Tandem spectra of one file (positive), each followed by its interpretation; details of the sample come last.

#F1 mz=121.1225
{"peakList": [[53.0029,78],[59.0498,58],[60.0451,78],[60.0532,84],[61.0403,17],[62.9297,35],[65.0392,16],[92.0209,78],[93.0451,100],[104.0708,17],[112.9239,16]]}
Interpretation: No annotation. Elutes at 1.4 min.

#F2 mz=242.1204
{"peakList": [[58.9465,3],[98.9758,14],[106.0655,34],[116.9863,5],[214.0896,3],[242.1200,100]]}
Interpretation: Mass differences fit C2H4 to 214.0896. Small ions: 106.0655 C7H8N+. Elutes at 1.4 min.

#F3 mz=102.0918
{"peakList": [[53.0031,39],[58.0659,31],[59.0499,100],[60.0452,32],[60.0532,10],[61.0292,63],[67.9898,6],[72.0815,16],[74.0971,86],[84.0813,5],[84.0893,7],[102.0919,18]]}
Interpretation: Ion formula probably C5H12NO+. Elutes at 1.4 min.
Annotated peaks: m/z 102.0919 C5H12NO+ (precursor); m/z 84.0813 C5H10N+ (H2O lost); m/z 74.0971 C4H12N+ (CO lost); m/z 72.0815 C4H10N+ (CH2O lost); m/z 60.0452 C2H6NO+ (C3H6 lost); m/z 59.0499 C3H7O+ (C2H5N lost); m/z 58.0659 C3H8N+ (C2H4O lost)

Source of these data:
Sample origin: Homo sapiens
Mass spectrometer: Q-Exactive MS
Study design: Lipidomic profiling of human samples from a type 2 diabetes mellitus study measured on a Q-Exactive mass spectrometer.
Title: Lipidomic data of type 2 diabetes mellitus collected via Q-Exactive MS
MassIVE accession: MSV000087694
